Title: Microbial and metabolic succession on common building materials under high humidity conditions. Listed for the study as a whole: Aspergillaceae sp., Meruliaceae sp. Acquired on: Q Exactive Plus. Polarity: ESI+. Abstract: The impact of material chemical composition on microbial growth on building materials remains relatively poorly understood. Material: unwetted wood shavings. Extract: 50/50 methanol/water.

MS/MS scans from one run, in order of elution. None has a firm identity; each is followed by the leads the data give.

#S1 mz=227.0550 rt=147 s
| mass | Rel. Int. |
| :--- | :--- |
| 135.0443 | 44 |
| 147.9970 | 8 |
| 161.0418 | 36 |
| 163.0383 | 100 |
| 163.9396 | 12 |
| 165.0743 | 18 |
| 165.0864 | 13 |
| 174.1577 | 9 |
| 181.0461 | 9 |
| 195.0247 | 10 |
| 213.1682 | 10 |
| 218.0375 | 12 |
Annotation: Ion C10H11O6+, likely [M+H]+ of C10H10O6; structure open.
Ranked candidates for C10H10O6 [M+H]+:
  Prephenate, O=C(O)C(=O)CC1(C(=O)O)C=CC(O)C=C1, p=0.35
  2-[2-(carboxymethyl)-3,4-dihydroxyphenyl]acetic acid, O=C(O)Cc1ccc(O)c(O)c1CC(=O)O, p=0.14
  something else, p=0.51
Assigned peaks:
  135.0443 = C8H7O2+ loss of C2H4O4
  163.0383 = C9H7O3+ loss of CH2O2 + H2O

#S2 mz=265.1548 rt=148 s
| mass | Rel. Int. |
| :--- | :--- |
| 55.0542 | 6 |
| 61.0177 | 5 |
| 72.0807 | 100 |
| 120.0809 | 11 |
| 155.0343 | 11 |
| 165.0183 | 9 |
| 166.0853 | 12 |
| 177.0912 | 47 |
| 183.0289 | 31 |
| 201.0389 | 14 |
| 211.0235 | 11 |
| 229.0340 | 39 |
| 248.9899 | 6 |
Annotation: [M+H]+ of C14H20N2O3; a weak lead is Valylphenylalanine, CC(C)C(N)C(=O)NC(Cc1ccccc1)C(=O)O or something close to it. Class: Carboxylic acids and derivatives.
Ranked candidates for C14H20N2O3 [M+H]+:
  Valylphenylalanine, CC(C)C(N)C(=O)NC(Cc1ccccc1)C(=O)O, p=0.39
  something else, p=0.61
Assigned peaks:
  55.0542 = C4H7+
  72.0807 = C4H10N+
  120.0809 = C8H10N+
  166.0853 = C9H12NO2+ loss of C5H9NO
  177.0912 = C11H13O2+ loss of C3H8N2O

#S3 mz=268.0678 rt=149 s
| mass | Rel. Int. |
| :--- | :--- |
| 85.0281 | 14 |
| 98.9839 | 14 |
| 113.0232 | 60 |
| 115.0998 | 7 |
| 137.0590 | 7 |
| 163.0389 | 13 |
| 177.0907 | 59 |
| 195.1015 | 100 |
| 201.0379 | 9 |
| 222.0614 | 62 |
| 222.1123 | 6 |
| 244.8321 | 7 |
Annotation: Losses from the precursor: CH2O2 to 222.0614. Small ions: 113.0232 C5H5O3+, 85.0281 C4H5O2+.

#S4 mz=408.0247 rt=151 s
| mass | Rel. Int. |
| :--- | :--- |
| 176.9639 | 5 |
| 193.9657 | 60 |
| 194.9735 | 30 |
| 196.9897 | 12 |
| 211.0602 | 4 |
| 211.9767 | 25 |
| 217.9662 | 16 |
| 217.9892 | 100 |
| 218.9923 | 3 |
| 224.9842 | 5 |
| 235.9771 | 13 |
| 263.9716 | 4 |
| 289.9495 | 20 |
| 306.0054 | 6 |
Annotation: Likely inorganic or metal-containing ion.

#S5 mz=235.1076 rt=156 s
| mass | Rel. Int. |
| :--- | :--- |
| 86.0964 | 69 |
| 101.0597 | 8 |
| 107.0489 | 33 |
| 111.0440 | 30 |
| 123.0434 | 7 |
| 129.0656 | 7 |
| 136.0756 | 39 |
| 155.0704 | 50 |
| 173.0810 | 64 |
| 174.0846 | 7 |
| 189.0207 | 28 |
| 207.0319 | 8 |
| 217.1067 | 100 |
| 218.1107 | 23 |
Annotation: Ion C12H15N2O3+, likely [M+H]+ of C12H14N2O3; structure open.

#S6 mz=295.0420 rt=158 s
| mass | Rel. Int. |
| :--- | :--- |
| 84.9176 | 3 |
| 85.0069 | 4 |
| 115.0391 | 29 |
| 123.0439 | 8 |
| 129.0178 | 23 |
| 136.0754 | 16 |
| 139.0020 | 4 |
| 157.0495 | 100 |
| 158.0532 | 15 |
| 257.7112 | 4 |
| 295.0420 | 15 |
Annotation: Ion formula probably C11H12NaO8+. Another ion of the same compound would help confirm this.
Assigned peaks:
  115.0391 = C5H7O3+
  123.0439 = C7H7O2+
  129.0178 = C5H5O4+
  157.0495 = C7H9O4+
  295.0420 = precursor

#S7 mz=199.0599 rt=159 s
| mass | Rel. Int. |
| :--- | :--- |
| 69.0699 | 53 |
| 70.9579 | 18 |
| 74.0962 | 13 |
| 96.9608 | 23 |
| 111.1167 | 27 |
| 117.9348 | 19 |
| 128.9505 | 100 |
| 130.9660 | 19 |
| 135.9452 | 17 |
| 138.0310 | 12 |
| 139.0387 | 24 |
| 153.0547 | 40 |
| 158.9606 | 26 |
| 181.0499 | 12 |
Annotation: Composition C9H11O5+; not identified further. This scan alone may not settle the call. Some main peaks are unassigned, so the spectrum may be mixed.

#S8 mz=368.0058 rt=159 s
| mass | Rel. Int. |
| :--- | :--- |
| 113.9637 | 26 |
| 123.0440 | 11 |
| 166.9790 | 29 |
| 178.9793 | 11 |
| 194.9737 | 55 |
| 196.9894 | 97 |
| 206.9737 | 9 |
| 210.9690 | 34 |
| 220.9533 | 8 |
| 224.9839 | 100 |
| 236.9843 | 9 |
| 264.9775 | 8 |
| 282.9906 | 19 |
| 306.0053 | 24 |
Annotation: Likely inorganic or metal-containing ion.

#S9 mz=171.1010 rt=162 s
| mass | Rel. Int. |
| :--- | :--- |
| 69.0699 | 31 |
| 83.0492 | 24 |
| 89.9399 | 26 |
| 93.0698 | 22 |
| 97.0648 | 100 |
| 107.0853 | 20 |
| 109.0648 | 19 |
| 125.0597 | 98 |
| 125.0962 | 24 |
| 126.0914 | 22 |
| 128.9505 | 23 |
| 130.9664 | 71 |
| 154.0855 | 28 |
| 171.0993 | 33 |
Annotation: Ion C9H15O3+, likely [M+H]+ of C9H14O3; structure open. This scan alone may not settle the call.
Assigned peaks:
  69.0699 = C5H9+
  83.0492 = C5H7O+ loss of C4H8O2
  93.0698 = C7H9+ loss of C2H6O3
  97.0648 = C6H9O+ loss of C3H6O2
  107.0853 = C8H11+ loss of CH2O2 + H2O
  109.0648 = C7H9O+ loss of C2H6O2
  125.0597 = C7H9O2+ loss of C2H6O
  125.0962 = C8H13O+ loss of CH2O2
  171.0993 = precursor

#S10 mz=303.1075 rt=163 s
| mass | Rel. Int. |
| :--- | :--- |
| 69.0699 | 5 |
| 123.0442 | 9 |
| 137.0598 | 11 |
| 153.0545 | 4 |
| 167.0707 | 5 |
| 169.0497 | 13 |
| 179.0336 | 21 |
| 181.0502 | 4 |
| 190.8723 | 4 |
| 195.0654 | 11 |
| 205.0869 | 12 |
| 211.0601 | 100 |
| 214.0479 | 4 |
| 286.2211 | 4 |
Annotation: Small ions: 123.0442 C7H7O2+, 69.0699 C5H9+.

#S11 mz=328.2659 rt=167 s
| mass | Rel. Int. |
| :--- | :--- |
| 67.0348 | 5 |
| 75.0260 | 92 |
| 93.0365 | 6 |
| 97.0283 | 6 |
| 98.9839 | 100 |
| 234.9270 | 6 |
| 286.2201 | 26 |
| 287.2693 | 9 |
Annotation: Losses from the precursor: C3H6 to 286.2201. Small ions: 97.0283 C5H5O2+.

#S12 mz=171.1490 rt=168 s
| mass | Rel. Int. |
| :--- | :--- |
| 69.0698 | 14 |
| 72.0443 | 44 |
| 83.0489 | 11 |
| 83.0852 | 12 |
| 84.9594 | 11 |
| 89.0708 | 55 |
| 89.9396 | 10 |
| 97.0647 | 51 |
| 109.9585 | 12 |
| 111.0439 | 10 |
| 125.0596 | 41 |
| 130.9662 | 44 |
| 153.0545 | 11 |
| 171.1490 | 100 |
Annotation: [M+H]+ of C9H18N2O; a weak lead is 3-Cyclohexyl-1,1-dimethylurea, CN(C)C(=O)NC1CCCCC1 or something close to it.
Ranked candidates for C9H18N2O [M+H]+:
  3-Cyclohexyl-1,1-dimethylurea, CN(C)C(=O)NC1CCCCC1, p=0.39
  something else, p=0.61
Assigned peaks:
  69.0698 = C5H9+
  72.0443 = C3H6NO+ loss of C6H13N
  83.0489 = C5H7O+ loss of C4H12N2
  83.0852 = C6H11+ loss of C3H8N2O
  89.0708 = C3H9N2O+ loss of C6H10
  97.0647 = C6H9O+ loss of C3H10N2
  171.1490 = precursor

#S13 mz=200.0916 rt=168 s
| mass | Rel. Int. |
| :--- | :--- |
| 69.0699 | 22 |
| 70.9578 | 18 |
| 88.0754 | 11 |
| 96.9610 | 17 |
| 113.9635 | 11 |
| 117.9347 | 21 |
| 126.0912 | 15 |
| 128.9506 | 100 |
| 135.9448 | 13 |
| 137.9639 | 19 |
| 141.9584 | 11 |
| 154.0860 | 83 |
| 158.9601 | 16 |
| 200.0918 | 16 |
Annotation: Ion formula probably C9H14NO4+. Some main peaks are unassigned, so the spectrum may be mixed.

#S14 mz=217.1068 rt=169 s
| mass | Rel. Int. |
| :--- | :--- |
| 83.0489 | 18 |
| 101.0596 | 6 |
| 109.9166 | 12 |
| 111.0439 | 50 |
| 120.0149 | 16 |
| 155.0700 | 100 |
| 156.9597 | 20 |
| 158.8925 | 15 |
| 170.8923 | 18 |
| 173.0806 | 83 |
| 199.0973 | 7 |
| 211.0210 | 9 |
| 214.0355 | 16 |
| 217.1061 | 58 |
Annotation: [M+H]+ of C10H16O5; best candidate, uncertain: Lactone G (AA-DEG), O=C1CCCCC(=O)OCCOCCO1. This scan alone may not settle the call.
Ranked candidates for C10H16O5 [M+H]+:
  Lactone G (AA-DEG), O=C1CCCCC(=O)OCCOCCO1, p=0.58
  something else, p=0.42
Assigned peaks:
  83.0489 = C5H7O+
  101.0596 = C5H9O2+
  111.0439 = C6H7O2+
  155.0700 = C8H11O3+ loss of C2H6O2
  173.0806 = C8H13O4+ loss of C2H4O
  217.1061 = precursor

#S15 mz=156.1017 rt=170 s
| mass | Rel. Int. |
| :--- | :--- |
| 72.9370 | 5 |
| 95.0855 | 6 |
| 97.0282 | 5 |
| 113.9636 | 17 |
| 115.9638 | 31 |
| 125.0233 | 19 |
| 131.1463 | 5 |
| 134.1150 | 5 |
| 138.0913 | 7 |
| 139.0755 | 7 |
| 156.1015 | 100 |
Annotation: Ion formula probably C8H14NO2+.

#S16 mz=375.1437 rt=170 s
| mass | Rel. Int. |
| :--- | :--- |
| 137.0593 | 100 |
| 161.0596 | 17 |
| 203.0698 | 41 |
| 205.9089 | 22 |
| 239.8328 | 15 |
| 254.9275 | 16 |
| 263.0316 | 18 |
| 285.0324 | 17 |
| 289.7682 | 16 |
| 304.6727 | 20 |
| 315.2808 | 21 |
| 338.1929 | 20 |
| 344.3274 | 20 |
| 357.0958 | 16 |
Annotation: Ion C20H23O7+, likely [M+H]+ of C20H22O7; structure open. Some main peaks are unassigned, so the spectrum may be mixed.

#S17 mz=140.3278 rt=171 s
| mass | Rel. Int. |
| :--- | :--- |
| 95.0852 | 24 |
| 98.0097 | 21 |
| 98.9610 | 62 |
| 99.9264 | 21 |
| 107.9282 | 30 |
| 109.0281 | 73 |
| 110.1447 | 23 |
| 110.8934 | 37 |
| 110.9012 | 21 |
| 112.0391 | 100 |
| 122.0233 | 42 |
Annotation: No confident match or formula.

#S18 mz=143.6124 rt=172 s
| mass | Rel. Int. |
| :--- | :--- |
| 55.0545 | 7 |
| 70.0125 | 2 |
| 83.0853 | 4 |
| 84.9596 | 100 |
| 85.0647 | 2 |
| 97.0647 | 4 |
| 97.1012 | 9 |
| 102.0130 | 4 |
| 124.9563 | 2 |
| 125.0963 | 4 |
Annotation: No annotation.

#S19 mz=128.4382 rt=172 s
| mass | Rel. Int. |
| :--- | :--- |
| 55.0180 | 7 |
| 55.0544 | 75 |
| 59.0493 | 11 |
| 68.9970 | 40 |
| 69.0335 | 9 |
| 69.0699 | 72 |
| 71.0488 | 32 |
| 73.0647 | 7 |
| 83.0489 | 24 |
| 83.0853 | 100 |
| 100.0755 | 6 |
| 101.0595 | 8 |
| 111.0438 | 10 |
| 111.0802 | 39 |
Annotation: No confident match or formula.

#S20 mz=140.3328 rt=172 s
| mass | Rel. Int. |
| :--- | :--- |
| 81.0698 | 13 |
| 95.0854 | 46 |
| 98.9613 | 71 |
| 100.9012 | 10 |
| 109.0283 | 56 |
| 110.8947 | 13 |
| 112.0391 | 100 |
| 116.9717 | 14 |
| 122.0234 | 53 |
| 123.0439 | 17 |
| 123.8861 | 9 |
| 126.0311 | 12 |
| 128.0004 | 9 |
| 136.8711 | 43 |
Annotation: Unassigned.

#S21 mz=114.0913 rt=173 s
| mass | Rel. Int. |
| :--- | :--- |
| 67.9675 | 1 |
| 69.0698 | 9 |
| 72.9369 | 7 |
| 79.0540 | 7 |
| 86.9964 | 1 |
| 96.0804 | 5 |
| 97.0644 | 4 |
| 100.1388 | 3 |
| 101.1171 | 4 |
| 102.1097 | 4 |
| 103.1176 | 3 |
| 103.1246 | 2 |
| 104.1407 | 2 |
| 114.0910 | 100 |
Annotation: Ion C6H12NO+, likely [M+H]+ of C6H11NO; structure open.

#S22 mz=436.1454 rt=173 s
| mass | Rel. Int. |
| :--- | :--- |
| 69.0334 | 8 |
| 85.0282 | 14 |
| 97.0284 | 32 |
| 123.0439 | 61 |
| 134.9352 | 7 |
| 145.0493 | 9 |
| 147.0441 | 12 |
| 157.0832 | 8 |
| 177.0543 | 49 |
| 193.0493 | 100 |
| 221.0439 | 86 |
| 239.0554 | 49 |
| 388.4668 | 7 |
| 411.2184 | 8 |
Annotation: Ion C17H26NO12+, likely [M+NH4]+ of C17H22O12; structure open.
Assigned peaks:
  69.0334 = C4H5O+
  85.0282 = C4H5O2+
  97.0284 = C5H5O2+
  123.0439 = C7H7O2+
  145.0493 = C6H9O4+
  147.0441 = C9H7O2+
  177.0543 = C10H9O3+
  193.0493 = C10H9O4+
  221.0439 = C11H9O5+
  239.0554 = C11H11O6+

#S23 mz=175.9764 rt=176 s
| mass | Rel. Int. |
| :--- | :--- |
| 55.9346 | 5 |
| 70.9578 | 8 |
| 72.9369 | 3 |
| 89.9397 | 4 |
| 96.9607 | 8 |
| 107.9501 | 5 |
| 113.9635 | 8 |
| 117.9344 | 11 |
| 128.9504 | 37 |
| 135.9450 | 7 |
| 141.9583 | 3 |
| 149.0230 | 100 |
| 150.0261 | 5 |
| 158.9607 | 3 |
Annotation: Likely inorganic or metal-containing ion.

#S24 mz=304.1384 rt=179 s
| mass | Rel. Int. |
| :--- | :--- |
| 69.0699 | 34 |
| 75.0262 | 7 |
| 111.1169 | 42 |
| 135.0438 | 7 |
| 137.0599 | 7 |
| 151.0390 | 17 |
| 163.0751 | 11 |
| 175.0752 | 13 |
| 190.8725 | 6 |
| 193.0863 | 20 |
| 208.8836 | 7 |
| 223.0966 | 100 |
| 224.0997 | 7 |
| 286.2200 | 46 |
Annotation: Ion formula probably C13H22NO7+.
Assigned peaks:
  69.0699 = C5H9+
  111.1169 = C8H15+
  135.0438 = C8H7O2+
  137.0599 = C8H9O2+
  151.0390 = C8H7O3+
  163.0751 = C10H11O2+
  175.0752 = C11H11O2+
  193.0863 = C11H13O3+
  223.0966 = C12H15O4+ loss of CH7NO3

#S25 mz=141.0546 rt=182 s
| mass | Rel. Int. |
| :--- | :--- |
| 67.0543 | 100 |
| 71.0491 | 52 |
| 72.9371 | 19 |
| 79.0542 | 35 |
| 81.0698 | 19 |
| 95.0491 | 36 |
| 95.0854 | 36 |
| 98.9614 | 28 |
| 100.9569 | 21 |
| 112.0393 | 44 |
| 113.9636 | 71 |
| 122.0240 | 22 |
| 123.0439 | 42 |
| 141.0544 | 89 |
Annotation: Ion C7H9O3+, likely [M+H]+ of C7H8O3; structure open.
Assigned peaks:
  67.0543 = C5H7+ loss of C2H2O3
  71.0491 = C4H7O+ loss of C3H2O2
  79.0542 = C6H7+ loss of CH2O3
  95.0491 = C6H7O+ loss of CH2O2
  123.0439 = C7H7O2+ loss of H2O
  141.0544 = precursor

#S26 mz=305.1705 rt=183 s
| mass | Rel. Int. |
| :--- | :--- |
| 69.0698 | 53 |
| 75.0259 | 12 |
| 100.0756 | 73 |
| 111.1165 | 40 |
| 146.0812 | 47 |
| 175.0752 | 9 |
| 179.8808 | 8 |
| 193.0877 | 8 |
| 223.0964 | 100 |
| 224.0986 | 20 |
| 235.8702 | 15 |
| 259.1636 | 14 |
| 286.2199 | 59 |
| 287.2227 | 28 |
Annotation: Ion formula probably C13H25N2O6+.
Assigned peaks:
  69.0698 = C5H9+
  100.0756 = C5H10NO+
  111.1165 = C8H15+
  146.0812 = C6H12NO3+
  175.0752 = C11H11O2+
  223.0964 = C12H15O4+ loss of CH10N2O2
  259.1636 = C12H23N2O4+ loss of CH2O2

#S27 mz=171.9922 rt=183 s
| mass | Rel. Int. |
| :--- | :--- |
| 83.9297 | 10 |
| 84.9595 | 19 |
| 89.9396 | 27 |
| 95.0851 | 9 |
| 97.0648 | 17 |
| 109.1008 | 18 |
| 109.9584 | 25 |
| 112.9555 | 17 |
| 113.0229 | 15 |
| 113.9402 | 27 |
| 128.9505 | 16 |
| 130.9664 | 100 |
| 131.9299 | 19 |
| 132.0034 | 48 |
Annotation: Likely inorganic or metal-containing ion.

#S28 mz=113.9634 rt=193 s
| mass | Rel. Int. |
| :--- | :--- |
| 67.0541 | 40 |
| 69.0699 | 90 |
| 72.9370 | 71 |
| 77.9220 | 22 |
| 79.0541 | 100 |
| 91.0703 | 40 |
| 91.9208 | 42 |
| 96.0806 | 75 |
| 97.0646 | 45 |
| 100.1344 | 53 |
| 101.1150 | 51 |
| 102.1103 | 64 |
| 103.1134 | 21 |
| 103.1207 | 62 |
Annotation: Not annotated.

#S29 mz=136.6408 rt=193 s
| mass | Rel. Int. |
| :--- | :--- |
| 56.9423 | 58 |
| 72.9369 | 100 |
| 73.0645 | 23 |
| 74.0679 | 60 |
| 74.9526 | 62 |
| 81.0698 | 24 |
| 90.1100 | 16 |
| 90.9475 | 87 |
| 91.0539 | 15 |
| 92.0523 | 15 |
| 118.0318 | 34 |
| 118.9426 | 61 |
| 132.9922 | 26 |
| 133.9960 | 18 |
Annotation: No annotation.
